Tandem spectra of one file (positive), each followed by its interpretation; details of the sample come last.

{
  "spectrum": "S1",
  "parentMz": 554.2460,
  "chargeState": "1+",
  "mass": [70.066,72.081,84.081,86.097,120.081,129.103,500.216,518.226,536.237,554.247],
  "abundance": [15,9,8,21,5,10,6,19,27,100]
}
Neutral losses: H2O to 536.237, 2 H2O to 518.226, 3 H2O to 500.216. By mass alone: 129.103 C6H13N2O+, 120.081 C8H10N+, 86.097 C5H12N+, 84.081 C5H10N+, 72.081 C4H10N+, 70.066 C4H8N+. Commonly read as 120.081 (phenylalanine immonium), 86.097 (leucine or isoleucine immonium), 84.081 (lysine or pipecolate immonium), though other structures fit. Ranked ion formulas (unconfirmed): C24H36N5O10+ (88% of fragment height). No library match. It comes off at 3.7 min.

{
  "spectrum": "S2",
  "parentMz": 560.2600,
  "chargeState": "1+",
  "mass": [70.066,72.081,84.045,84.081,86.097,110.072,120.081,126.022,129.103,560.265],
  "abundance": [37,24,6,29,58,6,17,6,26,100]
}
By mass alone: 129.103 C6H13N2O+, 120.081 C8H10N+, 110.072 C5H8N3+, 86.097 C5H12N+, 84.081 C5H10N+, 84.045 C4H6NO+, 72.081 C4H10N+, 70.066 C4H8N+. Commonly read as 120.081 (phenylalanine immonium), 86.097 (leucine or isoleucine immonium), 84.081 (lysine or pipecolate immonium), though other structures fit. Ranked ion formulas (unconfirmed): C28H38N3O9+ (91% of fragment height). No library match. It comes off at 3.7 min.

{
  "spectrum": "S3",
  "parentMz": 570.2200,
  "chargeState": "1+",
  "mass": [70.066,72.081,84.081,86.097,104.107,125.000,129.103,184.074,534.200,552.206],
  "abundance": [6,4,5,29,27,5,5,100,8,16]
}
By mass alone: 104.107 C5H14NO+, 86.097 C5H12N+, 84.081 C5H10N+, 70.066 C4H8N+. Commonly read as 104.107 (choline), though other structures fit. Ranked ion formulas (unconfirmed): C25H37N3O10P+ (88% of fragment height). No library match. It comes off at 3.7 min.

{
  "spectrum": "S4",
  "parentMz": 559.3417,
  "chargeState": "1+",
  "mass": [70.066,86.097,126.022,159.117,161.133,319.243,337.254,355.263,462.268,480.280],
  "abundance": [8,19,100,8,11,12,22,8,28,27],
  "ion": ["C4H8N+","C5H12N+","C2H8NO3S+","C12H15+","C12H17+","C16H35N2O2S+","","","C26H40NO4S+ loss of C2H11NO3","C26H42NO5S+ loss of C2H9NO2"]
}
Ion formula probably C28H51N2O7S+. Estimated probability 0.59. It comes off at 3.8 min.
Candidates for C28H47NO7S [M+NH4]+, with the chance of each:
- 0.11 CC(CCC(=O)NCCS(=O)(=O)O)C1CCC2C3C(=O)CC4CC(OCCO)CCC4(C)C3CCC12C (in silico)
- 0.89 not listed

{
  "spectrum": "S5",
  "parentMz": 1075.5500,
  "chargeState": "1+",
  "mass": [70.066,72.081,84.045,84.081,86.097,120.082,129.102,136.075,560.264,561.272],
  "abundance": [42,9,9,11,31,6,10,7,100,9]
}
By mass alone: 129.102 C6H13N2O+, 120.082 C8H10N+, 86.097 C5H12N+, 84.081 C5H10N+, 84.045 C4H6NO+, 72.081 C4H10N+, 70.066 C4H8N+. Commonly read as 86.097 (leucine or isoleucine immonium), 70.066 (proline immonium), though other structures fit. No formula scored well. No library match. It comes off at 3.8 min.

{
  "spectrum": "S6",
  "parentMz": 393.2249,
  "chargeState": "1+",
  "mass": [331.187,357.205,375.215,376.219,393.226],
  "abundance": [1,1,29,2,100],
  "ion": ["","","C20H32NaO5+ loss of H2O","","C20H34NaO6+ precursor"]
}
[M+Na]+ of C20H34O6; best candidate, uncertain: 6-keto-PGF1a, CCCCCC(O)C=CC1C(O)CC(O)C1CC(=O)CCCCC(=O)O. Estimated probability 0.65. It comes off at 3.8 min.
Candidates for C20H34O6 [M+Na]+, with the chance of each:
- 0.65 6-keto-PGF1a, CCCCCC(O)C=CC1C(O)CC(O)C1CC(=O)CCCCC(=O)O
- 0.12 TXB2, CCCCCC(O)C=CC1OC(O)CC(O)C1CC=CCCCC(=O)O
- 0.06 19R-Hydroxy-PGE1, CC(O)CCCC(O)C=CC1C(O)CC(=O)C1CCCCCCC(=O)O
- 0.17 not listed

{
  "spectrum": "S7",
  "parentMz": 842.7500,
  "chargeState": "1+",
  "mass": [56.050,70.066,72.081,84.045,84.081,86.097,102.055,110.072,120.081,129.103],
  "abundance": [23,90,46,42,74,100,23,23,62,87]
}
By mass alone: 129.103 C6H13N2O+, 120.081 C8H10N+, 110.072 C5H8N3+, 102.055 C4H8NO2+, 86.097 C5H12N+, 84.081 C5H10N+, 84.045 C4H6NO+, 72.081 C4H10N+, 70.066 C4H8N+, 56.050 C3H6N+. Commonly read as 120.081 (phenylalanine immonium), 110.072 (histidine immonium), 86.097 (leucine or isoleucine immonium), though other structures fit. No formula scored well. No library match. It comes off at 3.9 min.

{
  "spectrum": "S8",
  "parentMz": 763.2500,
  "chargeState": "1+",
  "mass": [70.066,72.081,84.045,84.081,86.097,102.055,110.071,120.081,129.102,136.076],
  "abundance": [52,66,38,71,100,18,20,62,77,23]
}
By mass alone: 136.076 C8H10NO+, 129.102 C6H13N2O+, 120.081 C8H10N+, 110.071 C5H8N3+, 102.055 C4H8NO2+, 86.097 C5H12N+, 84.081 C5H10N+, 84.045 C4H6NO+, 72.081 C4H10N+, 70.066 C4H8N+. Commonly read as 136.076 (tyrosine immonium), 120.081 (phenylalanine immonium), 110.071 (histidine immonium), though other structures fit. No formula scored well. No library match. It comes off at 3.9 min.

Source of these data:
Sample origin: Mus musculus
MS platform: Q Exactive
This injection: extract: methanol-water (1:1); material: duodenum; method: reverse phase C18, positive ESI, Q Exactive
Dataset: ABX 3D Mouse Plates 1-16
